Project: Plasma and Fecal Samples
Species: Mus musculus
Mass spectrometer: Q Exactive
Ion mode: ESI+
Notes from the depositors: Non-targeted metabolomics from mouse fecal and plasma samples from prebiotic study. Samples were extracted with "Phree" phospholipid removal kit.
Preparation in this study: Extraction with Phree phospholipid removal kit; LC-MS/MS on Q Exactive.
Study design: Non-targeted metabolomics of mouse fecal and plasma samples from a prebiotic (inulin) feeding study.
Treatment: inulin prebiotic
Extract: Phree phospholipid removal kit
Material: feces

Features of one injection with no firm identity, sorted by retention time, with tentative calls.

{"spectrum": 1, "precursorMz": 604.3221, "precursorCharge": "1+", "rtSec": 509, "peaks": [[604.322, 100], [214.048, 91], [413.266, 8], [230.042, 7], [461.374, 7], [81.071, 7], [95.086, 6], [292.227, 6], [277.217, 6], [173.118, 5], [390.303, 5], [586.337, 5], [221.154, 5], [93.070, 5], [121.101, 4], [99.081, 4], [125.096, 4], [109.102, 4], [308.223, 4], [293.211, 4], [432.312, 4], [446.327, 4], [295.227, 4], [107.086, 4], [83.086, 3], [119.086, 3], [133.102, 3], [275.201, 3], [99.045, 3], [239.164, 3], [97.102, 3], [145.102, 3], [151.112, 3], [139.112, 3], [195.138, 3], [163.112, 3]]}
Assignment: Low-mass fragments fit 173.118 C9H17O3+, 95.086 C7H11+, 81.071 C6H9+. Formula candidates: C29H51NO10P+, score 0.11.

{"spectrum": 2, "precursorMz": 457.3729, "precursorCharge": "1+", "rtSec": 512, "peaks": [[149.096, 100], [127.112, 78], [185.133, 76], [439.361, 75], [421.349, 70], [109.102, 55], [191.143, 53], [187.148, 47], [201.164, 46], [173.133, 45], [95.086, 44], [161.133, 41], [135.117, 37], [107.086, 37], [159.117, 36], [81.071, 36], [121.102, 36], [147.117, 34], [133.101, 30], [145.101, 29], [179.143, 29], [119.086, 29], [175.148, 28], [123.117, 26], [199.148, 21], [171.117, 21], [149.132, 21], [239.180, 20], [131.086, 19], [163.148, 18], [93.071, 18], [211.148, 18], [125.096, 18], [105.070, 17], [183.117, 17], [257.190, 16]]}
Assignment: Neutral losses: H2O to 439.361. Low-mass fragments fit 173.133 C13H17+, 171.117 C13H15+, 163.148 C12H19+, 161.133 C12H17+, 159.117 C12H15+, 149.132 C11H17+, 147.117 C11H15+, 145.101 C11H13+, 135.117 C10H15+, 133.101 C10H13+, 131.086 C10H11+, 127.112 C8H15O+, 125.096 C8H13O+, 123.117 C9H15+, 121.102 C9H13+, 119.086 C9H11+, 109.102 C8H13+, 107.086 C8H11+, 105.070 C8H9+, 95.086 C7H11+, 93.071 C7H9+, 81.071 C6H9+. Formula candidates: C27H53O3S+, score 0.27; C24H49N4O4+, score 0.09.

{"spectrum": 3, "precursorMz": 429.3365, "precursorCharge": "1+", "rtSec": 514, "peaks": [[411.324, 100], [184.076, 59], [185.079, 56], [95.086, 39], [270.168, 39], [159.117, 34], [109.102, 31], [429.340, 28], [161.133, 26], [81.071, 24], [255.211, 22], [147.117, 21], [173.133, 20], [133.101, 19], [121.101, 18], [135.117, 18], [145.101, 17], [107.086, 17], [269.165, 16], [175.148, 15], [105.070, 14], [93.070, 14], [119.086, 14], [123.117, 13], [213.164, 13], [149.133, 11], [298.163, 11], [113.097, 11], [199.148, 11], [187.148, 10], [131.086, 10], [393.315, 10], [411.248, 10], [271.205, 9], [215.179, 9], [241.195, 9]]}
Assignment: Low-mass fragments fit 173.133 C13H17+, 161.133 C12H17+, 159.117 C12H15+, 149.133 C11H17+, 147.117 C11H15+, 145.101 C11H13+, 135.117 C10H15+, 133.101 C10H13+, 131.086 C10H11+, 123.117 C9H15+, 121.101 C9H13+, 119.086 C9H11+, 113.097 C7H13O+, 109.102 C8H13+, 107.086 C8H11+, 105.070 C8H9+, 95.086 C7H11+, 93.070 C7H9+, 81.071 C6H9+.

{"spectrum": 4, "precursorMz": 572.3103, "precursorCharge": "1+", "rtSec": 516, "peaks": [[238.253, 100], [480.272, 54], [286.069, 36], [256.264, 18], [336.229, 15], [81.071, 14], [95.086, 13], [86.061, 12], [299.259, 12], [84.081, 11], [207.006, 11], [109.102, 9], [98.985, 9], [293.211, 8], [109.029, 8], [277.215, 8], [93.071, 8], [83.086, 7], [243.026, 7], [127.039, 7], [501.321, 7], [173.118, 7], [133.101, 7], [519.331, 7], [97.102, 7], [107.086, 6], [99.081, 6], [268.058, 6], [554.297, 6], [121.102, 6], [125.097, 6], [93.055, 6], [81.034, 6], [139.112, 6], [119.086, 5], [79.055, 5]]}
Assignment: Low-mass fragments fit 173.118 C9H17O3+, 133.101 C10H13+, 127.039 C6H7O3+, 125.097 C8H13O+, 121.102 C9H13+, 119.086 C9H11+, 109.102 C8H13+, 109.029 C6H5O2+, 107.086 C8H11+, 99.081 C6H11O+, 97.102 C7H13+, 95.086 C7H11+, 93.071 C7H9+, 93.055 C3H9O3+, 86.061 C4H8NO+, 84.081 C5H10N+, 83.086 C6H11+, 81.071 C6H9+, 81.034 C5H5O+, 79.055 C6H7+.

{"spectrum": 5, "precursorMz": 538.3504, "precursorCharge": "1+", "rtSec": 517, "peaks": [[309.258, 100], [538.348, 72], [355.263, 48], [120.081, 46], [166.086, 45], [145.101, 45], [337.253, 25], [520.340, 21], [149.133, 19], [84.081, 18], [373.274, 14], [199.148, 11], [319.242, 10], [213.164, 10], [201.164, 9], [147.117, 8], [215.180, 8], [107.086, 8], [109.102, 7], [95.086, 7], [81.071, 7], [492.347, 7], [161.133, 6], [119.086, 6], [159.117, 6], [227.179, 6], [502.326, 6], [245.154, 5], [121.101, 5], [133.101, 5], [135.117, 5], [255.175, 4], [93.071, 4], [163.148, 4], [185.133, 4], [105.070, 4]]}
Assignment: Neutral losses: H2O to 520.340. Formula candidates: C33H48NO5+, score 0.51. If C33H48NO5+: peaks explained: 492.347 C32H46NO3+, 373.274 C24H37O3+, 355.263 C24H35O2+, 337.253 C24H33O+, 319.242 C24H31+, 309.258 C23H33+, 255.175 C18H23O+, 245.154 C16H21O2+, 227.179 C17H23+, 215.180 C16H23+, 213.164 C16H21+, 201.164 C15H21+, 199.148 C15H19+, 166.086 C9H12NO2+, 161.133 C12H17+, 159.117 C12H15+, 149.133 C11H17+, 147.117 C11H15+, 145.101 C11H13+, 135.117 C10H15+, 133.101 C10H13+, 121.101 C9H13+, 120.081 C8H10N+, 119.086 C9H11+, 109.102 C8H13+, 107.086 C8H11+, 95.086 C7H11+, 93.071 C7H9+, 84.081 C5H10N+, 81.071 C6H9+. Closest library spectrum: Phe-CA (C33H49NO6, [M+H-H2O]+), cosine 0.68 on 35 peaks; too weak to name it.

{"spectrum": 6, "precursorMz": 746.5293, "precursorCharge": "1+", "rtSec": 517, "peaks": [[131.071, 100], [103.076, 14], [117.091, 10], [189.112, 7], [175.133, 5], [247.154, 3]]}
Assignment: C36H76NO14+; most likely C36H72O14 as [M+NH4]+. No structure assigned.
Candidates for C36H72O14 [M+NH4]+, with the chance of each: 0.10 CC(O)COC(C)COC(C)COC(C)COC(C)COC(C)COC(C)COC(C)COC(C)COC(C)COC(C)COC(C)C(=O)O (in silico); 0.05 CC(O)COC(C)COC(C)COC(C)COC(C)COC(C)COC(C)COC(C)COC(C)COC(C)COC(C)COCCC(=O)O; 0.85 not listed
Annotated peaks: 103.076: C5H11O2+; 117.091: C6H13O2+; 131.071: C6H11O3+; 175.133: C9H19O3+; 189.112: C9H17O4+

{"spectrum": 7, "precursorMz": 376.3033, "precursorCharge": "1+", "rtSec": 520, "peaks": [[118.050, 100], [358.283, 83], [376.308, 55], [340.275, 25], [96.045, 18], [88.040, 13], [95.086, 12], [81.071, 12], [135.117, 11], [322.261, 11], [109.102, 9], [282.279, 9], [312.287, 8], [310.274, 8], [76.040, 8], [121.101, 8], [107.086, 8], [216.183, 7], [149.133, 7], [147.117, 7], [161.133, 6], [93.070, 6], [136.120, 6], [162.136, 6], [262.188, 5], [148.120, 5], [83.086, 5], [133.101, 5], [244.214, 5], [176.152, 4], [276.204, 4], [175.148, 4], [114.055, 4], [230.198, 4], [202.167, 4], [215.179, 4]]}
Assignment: Low-mass fragments fit 161.133 C12H17+, 149.133 C11H17+, 147.117 C11H15+, 135.117 C10H15+, 121.101 C9H13+, 118.050 C4H8NO3+, 109.102 C8H13+, 107.086 C8H11+, 96.045 C5H6NO+, 95.086 C7H11+, 93.070 C7H9+, 88.040 C3H6NO2+, 81.071 C6H9+, 76.040 C2H6NO2+.

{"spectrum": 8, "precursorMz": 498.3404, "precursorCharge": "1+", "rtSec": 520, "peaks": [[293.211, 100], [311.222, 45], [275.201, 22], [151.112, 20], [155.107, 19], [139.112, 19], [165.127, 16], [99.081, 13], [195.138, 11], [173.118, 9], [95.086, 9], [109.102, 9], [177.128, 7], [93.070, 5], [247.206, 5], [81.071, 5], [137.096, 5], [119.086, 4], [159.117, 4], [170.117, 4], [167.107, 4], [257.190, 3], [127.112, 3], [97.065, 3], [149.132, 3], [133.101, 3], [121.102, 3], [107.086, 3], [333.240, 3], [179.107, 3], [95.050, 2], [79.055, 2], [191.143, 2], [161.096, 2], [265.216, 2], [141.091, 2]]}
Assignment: Best ion formula, uncertain: C27H48NO7+.
Annotated peaks: 81.071: C6H9+; 93.070: C7H9+; 95.086: C7H11+; 99.081: C6H11O+; 109.102: C8H13+; 119.086: C9H11+; 137.096: C9H13O+; 139.112: C9H15O+; 151.112: C10H15O+; 155.107: C9H15O2+; 159.117: C12H15+; 165.127: C11H17O+; 167.107: C10H15O2+; 170.117: C9H16NO2+; 173.118: C9H17O3+; 177.128: C12H17O+; 195.138: C12H19O2+; 247.206: C17H27O+; 275.201: C18H27O2+; 293.211: C18H29O3+; 311.222: C18H31O4+

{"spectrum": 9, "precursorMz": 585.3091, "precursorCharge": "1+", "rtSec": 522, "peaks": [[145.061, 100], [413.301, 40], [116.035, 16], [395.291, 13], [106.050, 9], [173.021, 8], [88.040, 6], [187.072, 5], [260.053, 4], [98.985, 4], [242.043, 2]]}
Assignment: Low-mass fragments fit 145.061 C5H9N2O3+, 116.035 C4H6NO3+, 106.050 C3H8NO3+, 88.040 C3H6NO2+.

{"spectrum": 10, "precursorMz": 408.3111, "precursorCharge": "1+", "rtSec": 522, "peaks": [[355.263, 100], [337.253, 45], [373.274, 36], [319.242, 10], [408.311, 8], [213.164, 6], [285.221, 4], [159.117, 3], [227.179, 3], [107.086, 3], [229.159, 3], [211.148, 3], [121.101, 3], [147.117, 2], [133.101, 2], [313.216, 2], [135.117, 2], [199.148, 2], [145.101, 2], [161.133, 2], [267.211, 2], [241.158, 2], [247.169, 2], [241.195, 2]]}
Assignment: Likely 7alpha-hydroxy-3-oxo-5beta-cholan-24-oate, CC(CCC(=O)O)C1CCC2C3C(O)CC4CC(=O)CCC4(C)C3CCC12C or a close isomer (C24H38O4, [M+NH4]+). Class: Steroids and steroid derivatives.
Candidates for C24H38O4 [M+NH4]+, with the chance of each: 0.28 12alpha-hydroxy-3-oxo-5beta-cholan-24-oate, CC(CCC(=O)O)C1CCC2C3CCC4CC(=O)CCC4(C)C3CC(O)C12C; 0.21 7alpha-hydroxy-3-oxo-5beta-cholan-24-oate, CC(CCC(=O)O)C1CCC2C3C(O)CC4CC(=O)CCC4(C)C3CCC12C; 0.03 CC(CCC(=O)O)C1CCC2C3CC(=O)C4CC(O)CCC4(C)C3CCC12C; 0.48 not listed
Annotated peaks: 213.164: C16H21+; 319.242: C24H31+ loss of H11NO4; 337.253: C24H33O+ loss of H9NO3; 355.263: C24H35O2+ loss of 2 H2O + NH3; 373.274: C24H37O3+ loss of H2O + NH3; 408.311: precursor

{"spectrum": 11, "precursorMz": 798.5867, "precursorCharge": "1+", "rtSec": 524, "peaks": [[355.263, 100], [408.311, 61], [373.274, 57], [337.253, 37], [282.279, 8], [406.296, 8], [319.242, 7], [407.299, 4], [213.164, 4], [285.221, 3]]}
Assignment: [2M+NH4]+ of C24H38O4; a weak lead is 7alpha-hydroxy-3-oxo-5beta-cholan-24-oate, CC(CCC(=O)O)C1CCC2C3C(O)CC4CC(=O)CCC4(C)C3CCC12C or something close to it. This ion alone may not settle the call.
Annotated peaks: 282.279: C18H36NO+; 319.242: C24H31+; 337.253: C24H33O+; 355.263: C24H35O2+; 373.274: C24H37O3+; 406.296: C24H40NO4+; 408.311: C24H42NO4+

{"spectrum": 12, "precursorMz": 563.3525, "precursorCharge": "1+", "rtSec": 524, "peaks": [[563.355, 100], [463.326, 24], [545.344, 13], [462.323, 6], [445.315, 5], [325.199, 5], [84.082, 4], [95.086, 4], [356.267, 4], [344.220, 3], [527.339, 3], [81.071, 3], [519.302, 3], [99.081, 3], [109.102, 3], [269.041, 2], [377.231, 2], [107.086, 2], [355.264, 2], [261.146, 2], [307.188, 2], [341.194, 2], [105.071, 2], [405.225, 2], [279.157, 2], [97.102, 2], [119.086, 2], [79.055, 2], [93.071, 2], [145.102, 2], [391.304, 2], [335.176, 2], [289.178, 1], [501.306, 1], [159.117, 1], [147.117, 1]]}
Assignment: Neutral losses: H2O to 545.344. Low-mass fragments fit 159.117 C12H15+, 147.117 C11H15+, 145.102 C11H13+, 119.086 C9H11+, 109.102 C8H13+, 107.086 C8H11+, 105.071 C8H9+, 99.081 C6H11O+, 97.102 C7H13+, 95.086 C7H11+, 93.071 C7H9+, 84.082 C5H10N+, 81.071 C6H9+, 79.055 C6H7+.

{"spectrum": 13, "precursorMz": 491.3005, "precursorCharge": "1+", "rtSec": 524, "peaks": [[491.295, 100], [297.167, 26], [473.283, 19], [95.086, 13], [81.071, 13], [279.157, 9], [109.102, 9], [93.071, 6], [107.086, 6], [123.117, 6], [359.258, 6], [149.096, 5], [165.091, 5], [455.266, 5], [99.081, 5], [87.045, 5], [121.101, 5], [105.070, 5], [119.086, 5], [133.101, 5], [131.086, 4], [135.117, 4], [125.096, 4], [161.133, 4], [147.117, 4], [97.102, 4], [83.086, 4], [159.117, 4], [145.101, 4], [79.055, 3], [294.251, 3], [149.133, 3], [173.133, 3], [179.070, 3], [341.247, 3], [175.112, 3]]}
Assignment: Neutral losses: C5H8O4 to 359.258. Low-mass fragments fit 173.133 C13H17+, 161.133 C12H17+, 159.117 C12H15+, 149.133 C11H17+, 149.096 C10H13O+, 147.117 C11H15+, 145.101 C11H13+, 135.117 C10H15+, 133.101 C10H13+, 131.086 C10H11+, 123.117 C9H15+, 121.101 C9H13+, 119.086 C9H11+, 109.102 C8H13+, 107.086 C8H11+, 105.070 C8H9+, 99.081 C6H11O+, 97.102 C7H13+, 95.086 C7H11+, 93.071 C7H9+, 87.045 C4H7O2+, 83.086 C6H11+, 81.071 C6H9+, 79.055 C6H7+.

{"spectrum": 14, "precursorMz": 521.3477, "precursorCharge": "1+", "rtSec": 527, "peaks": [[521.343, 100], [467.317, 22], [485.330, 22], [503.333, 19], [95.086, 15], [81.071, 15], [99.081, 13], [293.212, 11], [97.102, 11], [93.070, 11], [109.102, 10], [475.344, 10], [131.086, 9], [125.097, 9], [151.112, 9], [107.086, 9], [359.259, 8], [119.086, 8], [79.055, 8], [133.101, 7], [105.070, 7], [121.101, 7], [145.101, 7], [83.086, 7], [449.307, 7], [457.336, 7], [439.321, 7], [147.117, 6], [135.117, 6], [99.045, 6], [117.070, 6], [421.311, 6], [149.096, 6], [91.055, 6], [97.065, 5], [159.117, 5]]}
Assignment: Neutral losses: CH2O2 to 475.344, 3 H2O to 467.317. Low-mass fragments fit 159.117 C12H15+, 147.117 C11H15+, 145.101 C11H13+, 135.117 C10H15+, 133.101 C10H13+, 131.086 C10H11+, 125.097 C8H13O+, 121.101 C9H13+, 119.086 C9H11+, 117.070 C9H9+, 109.102 C8H13+, 107.086 C8H11+, 105.070 C8H9+, 99.081 C6H11O+, 99.045 C5H7O2+, 97.102 C7H13+, 97.065 C6H9O+, 95.086 C7H11+, 93.070 C7H9+, 91.055 C7H7+, 83.086 C6H11+, 81.071 C6H9+, 79.055 C6H7+.

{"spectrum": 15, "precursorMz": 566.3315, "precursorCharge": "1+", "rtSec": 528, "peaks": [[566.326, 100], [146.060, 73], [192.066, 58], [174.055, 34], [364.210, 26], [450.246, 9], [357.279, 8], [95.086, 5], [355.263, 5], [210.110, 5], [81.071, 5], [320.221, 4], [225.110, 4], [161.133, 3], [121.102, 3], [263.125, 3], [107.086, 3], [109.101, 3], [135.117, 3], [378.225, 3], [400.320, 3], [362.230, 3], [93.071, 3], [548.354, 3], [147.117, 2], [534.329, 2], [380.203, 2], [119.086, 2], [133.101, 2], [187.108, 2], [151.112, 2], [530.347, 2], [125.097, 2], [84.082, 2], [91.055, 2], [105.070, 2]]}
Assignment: Low-mass fragments fit 95.086 C7H11+, 81.071 C6H9+.

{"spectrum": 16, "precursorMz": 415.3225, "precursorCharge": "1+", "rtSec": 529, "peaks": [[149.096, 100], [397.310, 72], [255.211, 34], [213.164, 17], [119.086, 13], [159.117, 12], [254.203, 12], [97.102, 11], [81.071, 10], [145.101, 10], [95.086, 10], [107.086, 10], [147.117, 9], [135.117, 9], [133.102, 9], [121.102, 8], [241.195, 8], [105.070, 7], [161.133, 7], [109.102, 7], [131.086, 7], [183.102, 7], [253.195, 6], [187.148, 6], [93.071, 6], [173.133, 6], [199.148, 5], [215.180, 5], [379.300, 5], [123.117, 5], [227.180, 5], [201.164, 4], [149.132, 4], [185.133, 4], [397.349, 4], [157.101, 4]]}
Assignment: [M+H-2H2O]+ of C27H46O5; a weak lead is CC(CCCC(C)C1C(O)CC2C3C(O)CC4CC(O)CCC4(C)C3CCC21C)C(=O)O or something close to it. Class: Steroids and steroid derivatives.
Candidates for C27H46O5 [M+H-2H2O]+, with the chance of each: 0.32 CC(CCCC(C)C1C(O)CC2C3C(O)CC4CC(O)CCC4(C)C3CCC21C)C(=O)O; 0.11 trihydroxycholestanoic acid, CC(CCCC(C)C1CCC2C3C(O)CC4CC(O)CCC4(C)C3CC(O)C12C)C(=O)O; 0.05 CC(CCCC(C)C1CC(O)C2C3C(O)CC4CC(O)CCC4(C)C3CCC12C)C(=O)O; 0.03 1beta,3alpha,7alpha-trihydroxy-5beta-cholestan-26-oic acid, CC(CCCC(C)C1CCC2C3C(O)CC4CC(O)CC(O)C4(C)C3CCC12C)C(=O)O; 0.49 not listed
Annotated peaks: 81.071: C6H9+; 93.071: C7H9+; 95.086: C7H11+; 97.102: C7H13+; 105.070: C8H9+; 107.086: C8H11+; 109.102: C8H13+; 119.086: C9H11+; 121.102: C9H13+; 123.117: C9H15+; 131.086: C10H11+; 133.102: C10H13+; 135.117: C10H15+; 145.101: C11H13+; 147.117: C11H15+; 149.096: C10H13O+; 149.132: C11H17+; 159.117: C12H15+; 161.133: C12H17+; 173.133: C13H17+; 183.102: C10H15O3+; 187.148: C14H19+; 199.148: C15H19+; 201.164: C15H21+; 213.164: C16H21+; 215.180: C16H23+; 227.180: C17H23+; 241.195: C18H25+; 253.195: C19H25+; 254.203: C19H26+•; 255.211: C19H27+; 379.300: C27H39O+ loss of 2 H2O; 397.310: C27H41O2+ loss of H2O
